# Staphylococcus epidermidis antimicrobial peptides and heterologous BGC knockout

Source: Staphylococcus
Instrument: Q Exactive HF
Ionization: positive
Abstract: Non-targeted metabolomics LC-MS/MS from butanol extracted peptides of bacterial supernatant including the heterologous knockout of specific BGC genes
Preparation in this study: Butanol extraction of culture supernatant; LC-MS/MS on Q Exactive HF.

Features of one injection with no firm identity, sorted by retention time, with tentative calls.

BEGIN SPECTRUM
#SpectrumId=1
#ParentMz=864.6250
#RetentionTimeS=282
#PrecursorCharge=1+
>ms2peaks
87.0443 ... 67 C4H7O2+
89.0601 ... 872 C4H9O2+
117.0914 ... 92 C6H13O2+
133.0860 ... 999 C6H13O3+
191.1278 ... 91 C9H19O4+
303.3307 ... 102
313.0038 ... 43
370.6832 ... 42
471.0999 ... 37
570.0458 ... 46
664.9783 ... 38
END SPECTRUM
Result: Ion formula probably C42H90NO16+.
Ranked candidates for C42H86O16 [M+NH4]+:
  CCCCCCCCCCCCOCCOCCOCCOCCOCCOCCOCCOCCOCCOCCOCCOCCOCCOCCOCCO, p=0.52
  something else, p=0.48

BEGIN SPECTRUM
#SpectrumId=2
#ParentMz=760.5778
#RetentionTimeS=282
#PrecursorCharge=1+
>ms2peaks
57.0341 ... 107 C3H5O+
59.0498 ... 999 C3H7O+
74.0972 ... 54
87.0440 ... 64 C4H7O2+
107.9100 ... 63
117.0909 ... 213 C6H13O2+
131.0701 ... 78 C6H11O3+
175.1336 ... 61 C9H19O3+
213.7826 ... 56
219.0857 ... 192
477.3755 ... 59
576.9873 ... 73
END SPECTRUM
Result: Ion formula probably C38H82NO13+. The call may need more than this one scan.
Ranked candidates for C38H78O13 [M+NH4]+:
  CCCCCCCCCCCCCCOCCOCCOCCOCCOCCOCCOCCOCCOCCOCCOCCOCCO, p=0.17
  something else, p=0.83

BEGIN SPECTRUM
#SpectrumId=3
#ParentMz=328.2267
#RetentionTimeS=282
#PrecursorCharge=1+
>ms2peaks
69.0705 ... 18 C5H9+
79.0545 ... 19 C6H7+
91.0545 ... 41 C7H7+
93.0703 ... 47 C7H9+
103.0545 ... 38 C8H7+
105.0700 ... 18 C8H9+
107.0495 ... 33 C7H7O+
107.0858 ... 73 C8H11+
120.0809 ... 26 C8H10N+
121.1013 ... 79 C9H13+
122.0966 ... 18 C8H12N+
131.0493 ... 60 C9H7O+ (loss of C12H23NO)
132.0809 ... 17 C9H10N+ (loss of C12H20O2)
135.1169 ... 24 C10H15+ (loss of C11H15NO2)
136.1121 ... 112 C9H14N+ (loss of C12H16O2)
137.1200 ... 30
150.1277 ... 129 C10H16N+ (loss of C11H14O2)
151.1356 ... 17
163.1480 ... 129 C12H19+ (loss of C9H11NO2)
164.1433 ... 110 C11H18N+ (loss of C10H12O2)
178.1588 ... 45 C12H20N+ (loss of C9H10O2)
179.1667 ... 129
180.1746 ... 28 C12H22N+ (loss of C9H8O2)
194.1174 ... 17 C11H16NO2+ (loss of C10H14)
208.1333 ... 49 C12H18NO2+ (loss of C9H12)
240.1747 ... 45 C17H22N+ (loss of C4H8O2)
244.1330 ... 19 C15H18NO2+ (loss of C6H12)
258.1491 ... 22 C16H20NO2+ (loss of C5H10)
270.1483 ... 45
272.1626 ... 15
282.2214 ... 37
284.1645 ... 34 C18H22NO2+ (loss of C3H8)
286.1799 ... 142
298.1796 ... 20
312.1962 ... 19 C20H26NO2+ (loss of CH4)
328.2267 ... 999 precursor
END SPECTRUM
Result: Ion C21H30NO2+, likely [M+H]+ of C21H29NO2; structure open.

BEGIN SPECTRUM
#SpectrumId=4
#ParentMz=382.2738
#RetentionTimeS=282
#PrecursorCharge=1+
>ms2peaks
55.0548 ... 50 C4H7+
69.0704 ... 41 C5H9+
72.0816 ... 133 C4H10N+
83.0859 ... 35 C6H11+
97.1017 ... 126 C7H13+
103.0540 ... 39 C8H7+
107.0492 ... 25 C7H7O+
107.0855 ... 34 C8H11+
121.0646 ... 26 C8H9O+
121.1148 ... 28
125.0961 ... 96 C8H13O+
131.0491 ... 28 C9H7O+
132.9826 ... 26
138.1277 ... 42 C9H16N+
169.9160 ... 30
184.0734 ... 26
185.8547 ... 28
196.1699 ... 36 C12H22NO+ (loss of C13H14O)
234.2211 ... 115
241.1329 ... 72
269.1284 ... 38
276.0621 ... 26
282.2180 ... 31
303.3327 ... 61
382.2736 ... 999 precursor
END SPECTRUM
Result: Ion C25H36NO2+, likely [M+H]+ of C25H35NO2; structure open.

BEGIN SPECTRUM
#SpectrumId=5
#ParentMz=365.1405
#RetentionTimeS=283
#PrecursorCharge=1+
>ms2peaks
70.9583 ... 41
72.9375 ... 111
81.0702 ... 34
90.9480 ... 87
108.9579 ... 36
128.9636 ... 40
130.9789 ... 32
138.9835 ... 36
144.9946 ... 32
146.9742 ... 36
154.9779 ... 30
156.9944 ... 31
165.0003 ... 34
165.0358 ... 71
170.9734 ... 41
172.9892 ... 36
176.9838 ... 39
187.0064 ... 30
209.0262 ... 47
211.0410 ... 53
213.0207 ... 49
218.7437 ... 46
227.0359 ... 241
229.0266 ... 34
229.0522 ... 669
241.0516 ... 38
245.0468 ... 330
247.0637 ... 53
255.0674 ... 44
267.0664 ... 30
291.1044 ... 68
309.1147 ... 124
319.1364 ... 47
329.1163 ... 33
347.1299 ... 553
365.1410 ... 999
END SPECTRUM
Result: Reads as iron adduct ion (FeC18H29O4+).

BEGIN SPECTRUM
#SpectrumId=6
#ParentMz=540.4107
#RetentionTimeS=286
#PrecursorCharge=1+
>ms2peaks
57.0341 ... 999 C3H5O+
59.0498 ... 352 C3H7O+
81.0703 ... 62 C6H9+
97.0651 ... 24
99.0807 ... 188 C6H11O+
101.0965 ... 31
115.0755 ... 126 C6H11O2+
117.0910 ... 62 C6H13O2+
157.1223 ... 239 C9H17O2+
END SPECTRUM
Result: Ion C27H58NO9+, likely [M+NH4]+ of C27H54O9; structure open. Class: Organooxygen compounds.
Ranked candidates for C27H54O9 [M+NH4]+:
  C=CCOCC(C)OCC(C)OCC(C)OCC(C)OCC(C)OCC(C)OCC(C)OCC(C)O (in silico), p=0.19
  C=CCOC(C)COC(C)COC(C)COC(C)COC(C)COC(C)COC(C)COC(C)CO (in silico), p=0.03
  something else, p=0.78

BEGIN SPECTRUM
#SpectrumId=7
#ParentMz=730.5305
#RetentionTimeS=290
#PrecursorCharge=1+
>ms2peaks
57.0341 ... 95 C3H5O+
59.0498 ... 999 C3H7O+
97.0653 ... 54 C6H9O+
99.0809 ... 29
115.0756 ... 200 C6H11O2+
117.0912 ... 228 C6H13O2+
175.1331 ... 37
END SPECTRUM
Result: Ion formula probably C36H76NO13+.
Ranked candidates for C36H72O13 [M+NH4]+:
  CC(O)COC(C)COC(C)COC(C)COC(C)COC(C)COC(C)COC(C)COC(C)COC(C)COC(C)COCC1CO1 (in silico), p=0.12
  something else, p=0.88

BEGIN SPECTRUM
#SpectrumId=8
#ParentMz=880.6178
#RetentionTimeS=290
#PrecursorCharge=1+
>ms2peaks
71.0861 ... 342 C5H11+
73.0654 ... 73 C4H9O+
83.0860 ... 96 C6H11+
85.1017 ... 303 C6H13+
87.0445 ... 190 C4H7O2+
89.0601 ... 999 C4H9O2+
99.1170 ... 39
107.0705 ... 37
116.9595 ... 26
117.0911 ... 100 C6H13O2+
133.0859 ... 350 C6H13O3+
141.1632 ... 39
175.0954 ... 28
177.1117 ... 71 C8H17O4+
219.0762 ... 84
219.0998 ... 42
512.2966 ... 31
723.0199 ... 32
END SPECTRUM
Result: Ion C42H90NO17+, likely [M+NH4]+ of C42H86O17; structure open.
Ranked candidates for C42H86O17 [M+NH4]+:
  CCCCCCCCCCOCCOCCOCCOCCOCCOCCOCCOCCOCCOCCOCCOCCOCCOCCOCCOCCO, p=0.30
  something else, p=0.70

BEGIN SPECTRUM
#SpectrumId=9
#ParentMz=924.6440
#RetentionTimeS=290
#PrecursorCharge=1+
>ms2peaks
71.0860 ... 327 C5H11+
73.0652 ... 95 C4H9O+
83.0858 ... 76 C6H11+
85.1017 ... 325 C6H13+
87.0445 ... 199 C4H7O2+
89.0601 ... 999 C4H9O2+
117.0909 ... 133 C6H13O2+
131.0703 ... 40
133.0859 ... 509 C6H13O3+
177.1115 ... 93
303.3089 ... 62
303.3460 ... 61
351.3476 ... 30
357.2736 ... 36
END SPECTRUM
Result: Tentatively CCCCCCCCCCOCCOCCOCCOCCOCCOCCOCCOCCOCCOCCOCCOCCOCCOCCOCCOCCOCCO or a related isomer (C44H90O18, [M+NH4]+).
Ranked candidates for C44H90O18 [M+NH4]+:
  CCCCCCCCCCOCCOCCOCCOCCOCCOCCOCCOCCOCCOCCOCCOCCOCCOCCOCCOCCOCCO, p=0.41
  something else, p=0.59

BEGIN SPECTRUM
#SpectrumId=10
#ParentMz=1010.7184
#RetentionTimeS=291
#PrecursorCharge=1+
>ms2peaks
87.0444 ... 89 C4H7O2+
89.0601 ... 999 C4H9O2+
117.0912 ... 96 C6H13O2+
133.0861 ... 639 C6H13O3+
153.0350 ... 65
177.1123 ... 63 C8H17O4+
219.0780 ... 150
219.1021 ... 111 C13H15O3+
303.3221 ... 71
656.1754 ... 59
1008.6995 ... 66
END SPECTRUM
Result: Ion formula probably C49H104NO19+.
Ranked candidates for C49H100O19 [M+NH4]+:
  CCCCCCCCCCCCCOCCOCCOCCOCCOCCOCCOCCOCCOCCOCCOCCOCCOCCOCCOCCOCCOCCOCCO, p=0.38
  CC(C)CCCCCCCCCCOCCOCCOCCOCCOCCOCCOCCOCCOCCOCCOCCOCCOCCOCCOCCOCCOCCOCCO, p=0.11
  something else, p=0.51

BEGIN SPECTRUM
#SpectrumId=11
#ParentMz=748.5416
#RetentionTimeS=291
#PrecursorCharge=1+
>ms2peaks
57.0706 ... 275 C4H9+
59.0499 ... 70 C3H7O+
71.0861 ... 325 C5H11+
73.0290 ... 40 C3H5O2+
73.0654 ... 79 C4H9O+
74.0970 ... 30
83.0861 ... 81 C6H11+
85.1017 ... 379 C6H13+
87.0445 ... 145 C4H7O2+
89.0602 ... 999 C4H9O2+
97.1017 ... 24
99.1172 ... 46 C7H15+
107.0705 ... 34
117.0913 ... 83 C6H13O2+
131.0700 ... 26
133.0859 ... 435 C6H13O3+
141.1638 ... 27
177.1125 ... 114 C8H17O4+
303.3274 ... 41
END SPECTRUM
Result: Tentatively CCCCCCCCCCOCCOCCOCCOCCOCCOCCOCCOCCOCCOCCOCCOCCOCCO or a related isomer (C36H74O14, [M+NH4]+).
Ranked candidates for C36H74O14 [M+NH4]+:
  CCCCCCCCCCOCCOCCOCCOCCOCCOCCOCCOCCOCCOCCOCCOCCOCCO, p=0.60
  something else, p=0.40

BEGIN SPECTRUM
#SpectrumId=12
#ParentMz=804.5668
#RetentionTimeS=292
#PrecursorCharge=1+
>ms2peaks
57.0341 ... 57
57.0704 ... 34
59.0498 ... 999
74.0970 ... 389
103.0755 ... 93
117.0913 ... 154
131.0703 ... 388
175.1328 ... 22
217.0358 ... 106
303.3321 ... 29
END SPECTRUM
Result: Low-mass fragments fit 131.0703 C6H11O3+, 117.0913 C6H13O2+, 103.0755 C5H11O2+, 74.0970 C4H12N+, 57.0341 C3H5O+.

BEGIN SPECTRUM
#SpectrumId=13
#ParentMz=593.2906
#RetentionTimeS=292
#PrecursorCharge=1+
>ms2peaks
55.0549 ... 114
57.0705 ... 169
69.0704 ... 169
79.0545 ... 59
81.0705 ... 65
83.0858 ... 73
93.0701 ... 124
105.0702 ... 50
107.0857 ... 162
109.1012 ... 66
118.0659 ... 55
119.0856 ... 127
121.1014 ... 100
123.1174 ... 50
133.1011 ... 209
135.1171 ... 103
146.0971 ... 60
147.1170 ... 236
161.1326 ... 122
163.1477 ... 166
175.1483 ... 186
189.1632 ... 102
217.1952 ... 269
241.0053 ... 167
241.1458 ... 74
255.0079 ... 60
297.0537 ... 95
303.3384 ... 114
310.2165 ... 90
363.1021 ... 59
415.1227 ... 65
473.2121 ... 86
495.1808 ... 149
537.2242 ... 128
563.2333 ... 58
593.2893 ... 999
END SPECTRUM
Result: Low-mass fragments fit 161.1326 C12H17+, 147.1170 C11H15+, 146.0971 C10H12N+, 135.1171 C10H15+, 133.1011 C10H13+, 123.1174 C9H15+, 121.1014 C9H13+, 119.0856 C9H11+, 118.0659 C8H8N+, 109.1012 C8H13+, 107.0857 C8H11+, 105.0702 C8H9+, 93.0701 C7H9+, 83.0858 C6H11+, 81.0705 C6H9+, 79.0545 C6H7+, 69.0704 C5H9+, 57.0705 C4H9+, 55.0549 C4H7+.

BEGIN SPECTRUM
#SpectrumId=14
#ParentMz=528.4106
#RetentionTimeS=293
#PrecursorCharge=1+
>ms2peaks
57.0705 ... 320 C4H9+
59.0500 ... 31
64.8939 ... 25
71.0862 ... 457 C5H11+
73.0653 ... 67 C4H9O+
83.0859 ... 73 C6H11+
85.1017 ... 427 C6H13+
87.0449 ... 53 C4H7O2+
89.0602 ... 999 C4H9O2+
99.1172 ... 69 C7H15+
117.0915 ... 49 C6H13O2+
133.0859 ... 434 C6H13O3+
177.1121 ... 107 C8H17O4+
188.9179 ... 26
210.9131 ... 29
233.9314 ... 26
303.3356 ... 77
END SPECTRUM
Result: Likely CCCCCCCCCCOCCOCCOCCOCCOCCOCCOCCOCCO or a close isomer (C26H54O9, [M+NH4]+).
Ranked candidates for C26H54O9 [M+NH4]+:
  CCCCCCCCCCOCCOCCOCCOCCOCCOCCOCCOCCO, p=0.71
  something else, p=0.29

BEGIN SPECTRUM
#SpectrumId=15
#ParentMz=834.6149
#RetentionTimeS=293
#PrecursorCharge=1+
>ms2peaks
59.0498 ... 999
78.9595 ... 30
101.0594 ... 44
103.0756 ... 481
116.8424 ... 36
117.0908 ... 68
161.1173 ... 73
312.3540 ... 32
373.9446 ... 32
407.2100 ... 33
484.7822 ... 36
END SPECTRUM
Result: Low-mass fragments fit 161.1173 C8H17O3+, 103.0756 C5H11O2+.

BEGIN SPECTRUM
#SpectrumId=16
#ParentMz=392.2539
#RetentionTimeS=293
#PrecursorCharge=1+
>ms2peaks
57.0706 ... 999 C4H9+
102.0918 ... 40 C5H12NO+
207.1128 ... 299 C11H15N2O2+ (loss of C10H19NO2)
224.1392 ... 214 C11H18N3O2+ (loss of C10H16O2)
290.1850 ... 31
303.3327 ... 22
308.1967 ... 795 C16H26N3O3+ (loss of C5H8O)
374.2437 ... 440 C21H32N3O3+ (loss of H2O)
392.2539 ... 81 precursor
END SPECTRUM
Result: Ion C21H34N3O4+, likely [M+H]+ of C21H33N3O4; structure open.
Ranked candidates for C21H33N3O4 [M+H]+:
  CC(C)(C)C(=O)Nc1cc(NC(=O)C(C)(C)C)c(O)c(NC(=O)C(C)(C)C)c1 (in silico), p=0.19
  something else, p=0.81
